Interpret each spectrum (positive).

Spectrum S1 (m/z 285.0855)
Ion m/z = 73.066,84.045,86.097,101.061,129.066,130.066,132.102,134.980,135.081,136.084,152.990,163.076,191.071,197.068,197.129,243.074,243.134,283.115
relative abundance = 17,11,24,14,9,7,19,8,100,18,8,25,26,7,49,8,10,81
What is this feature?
Fragments with one fitting formula: 135.081 C9H11O+, 132.102 C6H14NO2+, 130.066 C9H8N+, 129.066 C5H9N2O2+, 101.061 C5H9O2+, 86.097 C5H12N+, 84.045 C4H6NO+, 73.066 C4H9O+. tR 166 s.

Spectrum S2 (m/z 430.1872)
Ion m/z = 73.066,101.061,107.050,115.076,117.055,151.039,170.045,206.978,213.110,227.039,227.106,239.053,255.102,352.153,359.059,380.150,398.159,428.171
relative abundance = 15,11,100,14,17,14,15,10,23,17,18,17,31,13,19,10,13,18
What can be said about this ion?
Likely metal adduct ion. Estimated probability 0.55. tR 166 s.

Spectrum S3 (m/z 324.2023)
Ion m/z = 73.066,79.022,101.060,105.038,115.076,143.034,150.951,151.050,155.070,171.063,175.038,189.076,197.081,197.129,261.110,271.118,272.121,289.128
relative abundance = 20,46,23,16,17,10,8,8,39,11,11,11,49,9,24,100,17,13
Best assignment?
Tentative composition C14H30NO7+. The call may need more than this one scan. tR 166 s.

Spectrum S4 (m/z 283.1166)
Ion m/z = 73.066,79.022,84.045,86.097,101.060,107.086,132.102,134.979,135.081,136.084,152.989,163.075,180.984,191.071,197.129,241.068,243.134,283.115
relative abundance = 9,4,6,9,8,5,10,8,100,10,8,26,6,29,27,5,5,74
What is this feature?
Tentative formulas, best first: C14H19O6+ (score 0.78, explains 43%). The first would be C14H18O6 as [M+H]+. Under C14H19O6+: assigned ions: 191.071 C11H11O3+, 163.075 C10H11O2+, 135.081 C9H11O+, 107.086 C8H11+, 101.060 C5H9O2+, 73.066 C4H9O+. tR 166 s.

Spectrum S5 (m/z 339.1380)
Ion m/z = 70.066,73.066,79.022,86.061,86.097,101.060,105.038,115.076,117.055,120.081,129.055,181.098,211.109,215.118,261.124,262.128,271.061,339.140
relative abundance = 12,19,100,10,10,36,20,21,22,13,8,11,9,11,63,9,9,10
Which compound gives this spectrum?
Tentative formulas, best first: C16H23N2O4S+ (score 0.10, explains 82%). Fragments with one fitting formula: 129.055 C6H9O3+, 120.081 C8H10N+, 117.055 C5H9O3+, 115.076 C6H11O2+, 101.060 C5H9O2+, 86.097 C5H12N+, 86.061 C4H8NO+, 73.066 C4H9O+. tR 167 s.

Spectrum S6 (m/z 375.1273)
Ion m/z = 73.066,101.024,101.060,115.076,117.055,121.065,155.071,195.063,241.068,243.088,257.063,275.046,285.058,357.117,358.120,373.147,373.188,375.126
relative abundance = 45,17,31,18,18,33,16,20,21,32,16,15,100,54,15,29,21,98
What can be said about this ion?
Losses from the precursor: H2O to 357.117. Fragments with one fitting formula: 155.071 C8H11O3+, 121.065 C8H9O+, 117.055 C5H9O3+, 115.076 C6H11O2+, 101.060 C5H9O2+, 101.024 C4H5O3+, 73.066 C4H9O+. tR 168 s.

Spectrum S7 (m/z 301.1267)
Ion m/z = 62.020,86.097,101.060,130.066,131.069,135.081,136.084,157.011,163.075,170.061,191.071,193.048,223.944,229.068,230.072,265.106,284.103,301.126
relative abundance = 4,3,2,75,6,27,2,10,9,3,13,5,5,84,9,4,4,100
assignment = -,-,-,-,-,C9H11O+,-,C4H6NaO5+,C10H11O2+,-,C11H11O3+,-,-,C8H14NaO6+ (C4H8O lost),-,-,-,C12H22NaO7+ precursor
Annotation?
Tentative composition C12H22NaO7+. Another ion of the same compound would help confirm this. Estimated probability 0.68. tR 169 s.

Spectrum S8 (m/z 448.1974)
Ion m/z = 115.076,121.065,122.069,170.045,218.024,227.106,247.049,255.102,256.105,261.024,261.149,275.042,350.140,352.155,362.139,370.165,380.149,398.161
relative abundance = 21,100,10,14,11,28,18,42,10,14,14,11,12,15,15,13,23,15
assignment = C6H11O2+,C8H9O+,-,C7H8NO4+,-,C15H15O2+,C12H9NO5+•,C16H15O3+,-,-,C16H21O3+,C13H9NO6+•,C21H20NO4+ (C2H10O4 lost),C21H22NO4+ (C2H8O4 lost),C22H20NO4+ (CH10O4 lost),C21H24NO5+ (C2H6O3 lost),C22H22NO5+ (CH8O3 lost),C22H24NO6+ (CH6O2 lost)
What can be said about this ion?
Tentative composition C23H30NO8+. This scan alone may not settle the call. Estimated probability 0.64. tR 170 s.

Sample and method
Source: Fusarium fujikuroi
MS platform: Q Exactive
Material: culture extract
Treatment: unconditioned medium control
Medium: low-nitrogen ICI medium (6 mM NH4NO3)
Title: Fusarium
Keywords: Co-Culture 10% ICI 100% ICI
